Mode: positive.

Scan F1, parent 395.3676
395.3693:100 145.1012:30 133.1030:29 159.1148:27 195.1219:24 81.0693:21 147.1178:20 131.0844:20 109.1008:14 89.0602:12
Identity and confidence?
Best ion formula, uncertain: C29H47+. A better scan would help confirm this. Observed at 6.5 min.

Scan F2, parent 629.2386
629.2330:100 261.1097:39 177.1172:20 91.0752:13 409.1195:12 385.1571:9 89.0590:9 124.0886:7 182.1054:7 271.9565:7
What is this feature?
Low-mass fragments fit 91.0752 C4H11O2+. Observed at 6.5 min.

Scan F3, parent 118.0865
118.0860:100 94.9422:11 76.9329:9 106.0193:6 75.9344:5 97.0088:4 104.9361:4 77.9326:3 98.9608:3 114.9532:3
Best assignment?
Best ion formula, uncertain: C5H12NO2+. Observed at 6.5 min.

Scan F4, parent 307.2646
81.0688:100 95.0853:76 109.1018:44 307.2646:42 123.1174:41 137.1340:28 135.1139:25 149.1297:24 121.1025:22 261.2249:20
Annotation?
Low-mass fragments fit 123.1174 C9H15+, 109.1018 C8H13+, 95.0853 C7H11+. Observed at 6.5 min.

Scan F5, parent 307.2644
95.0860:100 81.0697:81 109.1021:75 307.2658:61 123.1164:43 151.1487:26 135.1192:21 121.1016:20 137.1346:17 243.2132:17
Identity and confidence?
Ranked ion formulas (unconfirmed): C20H35O2+ 0.86. The first would be C20H34O2 as [M+H]+. Under C20H35O2+: peaks explained: 151.1487 C11H19+, 123.1164 C9H15+, 121.1016 C9H13+, 109.1021 C8H13+, 95.0860 C7H11+, 81.0697 C6H9+. Observed at 6.6 min.

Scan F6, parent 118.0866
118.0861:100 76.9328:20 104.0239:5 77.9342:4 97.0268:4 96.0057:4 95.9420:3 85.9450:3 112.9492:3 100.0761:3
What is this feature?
The ion is C5H12NO2+. Observed at 6.6 min.

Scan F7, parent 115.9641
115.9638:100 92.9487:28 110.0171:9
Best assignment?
Reads as inorganic or metal-containing ion. A better scan would help confirm this. Observed at 6.6 min.

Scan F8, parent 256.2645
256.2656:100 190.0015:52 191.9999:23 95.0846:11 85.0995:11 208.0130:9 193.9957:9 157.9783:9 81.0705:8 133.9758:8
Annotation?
Unassigned. Observed at 6.6 min.

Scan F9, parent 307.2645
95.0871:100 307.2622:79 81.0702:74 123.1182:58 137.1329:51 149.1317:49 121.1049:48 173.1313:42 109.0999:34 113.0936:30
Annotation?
The ion is C20H35O2+. Some main peaks are unassigned, so the spectrum may be mixed. Observed at 6.6 min.

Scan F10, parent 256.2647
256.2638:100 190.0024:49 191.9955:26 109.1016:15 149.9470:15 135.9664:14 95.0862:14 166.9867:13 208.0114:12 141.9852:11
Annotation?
Best ion formula, uncertain: C16H34NO+. Some main peaks are unassigned, so the spectrum may be mixed. Observed at 6.6 min.

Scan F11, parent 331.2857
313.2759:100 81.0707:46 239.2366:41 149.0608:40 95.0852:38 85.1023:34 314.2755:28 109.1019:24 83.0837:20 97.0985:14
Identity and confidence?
Ion C19H39O4+, likely [M+H]+ of C19H38O4; structure open. Observed at 6.6 min.

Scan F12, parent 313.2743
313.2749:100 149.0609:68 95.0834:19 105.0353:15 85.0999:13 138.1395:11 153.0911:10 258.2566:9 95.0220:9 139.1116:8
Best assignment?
The ion is C19H37O3+. A better scan would help confirm this. Observed at 6.6 min.

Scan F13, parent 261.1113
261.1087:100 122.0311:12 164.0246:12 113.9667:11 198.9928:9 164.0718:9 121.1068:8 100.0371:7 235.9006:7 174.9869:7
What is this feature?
Best ion formula, uncertain: C13H18NaO4+. A better scan would help confirm this. Observed at 6.6 min.

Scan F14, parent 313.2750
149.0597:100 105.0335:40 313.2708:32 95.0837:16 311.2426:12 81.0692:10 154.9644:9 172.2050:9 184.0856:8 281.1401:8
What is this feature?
Best ion formula, uncertain: C19H37O3+. Observed at 6.6 min.

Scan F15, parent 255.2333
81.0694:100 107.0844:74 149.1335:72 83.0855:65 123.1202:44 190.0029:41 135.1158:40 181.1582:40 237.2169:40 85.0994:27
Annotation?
The ion is C16H31O2+. Some main peaks are unassigned, so the spectrum may be mixed. Observed at 6.6 min.

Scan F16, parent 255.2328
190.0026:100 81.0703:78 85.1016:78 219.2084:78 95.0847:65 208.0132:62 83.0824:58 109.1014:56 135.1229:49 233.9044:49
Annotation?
The ion is C16H31O2+. Some main peaks are unassigned, so the spectrum may be mixed. Observed at 6.7 min.

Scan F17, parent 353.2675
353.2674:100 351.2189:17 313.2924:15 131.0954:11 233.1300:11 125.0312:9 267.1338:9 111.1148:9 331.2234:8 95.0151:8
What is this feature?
The ion is C19H38NaO4+. Another ion of the same compound would help confirm this. Observed at 6.7 min.

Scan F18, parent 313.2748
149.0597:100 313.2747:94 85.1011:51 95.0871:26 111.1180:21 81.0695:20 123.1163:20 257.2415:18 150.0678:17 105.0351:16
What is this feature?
The ion is C19H37O3+. Observed at 6.7 min.

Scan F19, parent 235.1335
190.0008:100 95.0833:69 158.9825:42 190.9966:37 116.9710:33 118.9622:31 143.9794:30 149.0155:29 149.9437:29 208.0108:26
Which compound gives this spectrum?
No annotation. Observed at 6.7 min.

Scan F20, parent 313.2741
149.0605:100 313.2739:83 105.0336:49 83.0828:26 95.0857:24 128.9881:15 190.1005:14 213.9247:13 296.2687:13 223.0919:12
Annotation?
The ion is C19H37O3+. A better scan would help confirm this. Observed at 6.7 min.

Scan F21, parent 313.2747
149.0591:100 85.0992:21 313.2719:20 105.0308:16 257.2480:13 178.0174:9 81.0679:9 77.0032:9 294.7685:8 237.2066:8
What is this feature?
Best ion formula, uncertain: C19H37O3+. Observed at 6.7 min.

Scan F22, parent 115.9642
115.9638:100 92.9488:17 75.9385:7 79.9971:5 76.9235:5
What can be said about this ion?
Reads as inorganic or metal-containing ion. Observed at 6.7 min.

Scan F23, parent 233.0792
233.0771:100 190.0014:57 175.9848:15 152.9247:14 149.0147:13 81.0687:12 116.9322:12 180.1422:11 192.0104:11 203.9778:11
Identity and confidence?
Unassigned. Observed at 6.7 min.

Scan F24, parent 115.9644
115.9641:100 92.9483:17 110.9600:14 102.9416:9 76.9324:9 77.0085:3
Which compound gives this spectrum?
Reads as inorganic or metal-containing ion. Observed at 6.8 min.

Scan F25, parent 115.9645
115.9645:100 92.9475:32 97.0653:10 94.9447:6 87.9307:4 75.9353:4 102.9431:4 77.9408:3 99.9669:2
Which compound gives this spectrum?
Reads as inorganic or metal-containing ion. A better scan would help confirm this. Observed at 6.8 min.

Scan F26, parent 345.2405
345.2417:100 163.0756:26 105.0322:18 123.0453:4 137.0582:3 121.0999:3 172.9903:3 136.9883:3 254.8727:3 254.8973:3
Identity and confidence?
Best ion formula, uncertain: C20H34NaO3+. Observed at 6.8 min.

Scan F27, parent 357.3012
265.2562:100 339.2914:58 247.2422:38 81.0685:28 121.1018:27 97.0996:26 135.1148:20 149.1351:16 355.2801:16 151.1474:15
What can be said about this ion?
The ion is C21H41O4+. Some main peaks are unassigned, so the spectrum may be mixed. Observed at 6.8 min.

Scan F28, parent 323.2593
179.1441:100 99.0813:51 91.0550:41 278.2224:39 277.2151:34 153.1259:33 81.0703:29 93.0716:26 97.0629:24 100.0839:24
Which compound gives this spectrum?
The ion is C20H35O3+. Some main peaks are unassigned, so the spectrum may be mixed. Observed at 6.8 min.

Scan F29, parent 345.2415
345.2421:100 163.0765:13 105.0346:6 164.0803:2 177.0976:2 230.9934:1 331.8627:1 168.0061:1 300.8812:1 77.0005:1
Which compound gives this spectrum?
Best ion formula, uncertain: C20H34NaO3+. A better scan would help confirm this. Observed at 6.8 min.
Fragment ions: 77.0005: C3H2NaO+ | 105.0346: C7H5O+ | 163.0765: C10H11O2+ loss of C10H23NaO | 345.2421: precursor

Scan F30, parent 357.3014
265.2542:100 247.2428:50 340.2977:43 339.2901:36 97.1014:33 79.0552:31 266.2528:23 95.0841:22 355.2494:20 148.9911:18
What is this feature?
The ion is C21H41O4+. Observed at 6.8 min.
Fragment ions: 79.0552: C6H7+ | 97.1014: C7H13+ | 247.2428: C18H31+ loss of C3H10O4 | 265.2542: C18H33O+ loss of C3H8O3 | 339.2901: C21H39O3+ loss of H2O

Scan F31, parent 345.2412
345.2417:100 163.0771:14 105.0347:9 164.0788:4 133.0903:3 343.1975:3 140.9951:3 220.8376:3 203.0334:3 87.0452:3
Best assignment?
Best ion formula, uncertain: C20H34NaO3+. A better scan would help confirm this. Observed at 6.8 min.

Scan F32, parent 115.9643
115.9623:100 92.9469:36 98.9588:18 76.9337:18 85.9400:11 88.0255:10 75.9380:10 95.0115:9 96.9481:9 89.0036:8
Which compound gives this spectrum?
Reads as inorganic or metal-containing ion. Observed at 6.8 min.

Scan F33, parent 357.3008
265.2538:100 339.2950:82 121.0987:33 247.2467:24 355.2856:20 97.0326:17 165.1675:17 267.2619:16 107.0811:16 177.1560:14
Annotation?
Ion C21H41O4+, likely [M+H]+ of C21H40O4; structure open. Observed at 6.8 min.

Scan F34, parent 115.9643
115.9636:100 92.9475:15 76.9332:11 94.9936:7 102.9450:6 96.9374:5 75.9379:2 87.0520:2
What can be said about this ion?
Reads as inorganic or metal-containing ion. Observed at 6.8 min.

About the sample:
Species: Homo sapiens
Acquired on: maXis
Extract: 90% ethanol
Material: stool
Clinical group: rotavirus vaccine responder
Cesarean delivery: No
Treatment: antibiotic use: <6 months
Data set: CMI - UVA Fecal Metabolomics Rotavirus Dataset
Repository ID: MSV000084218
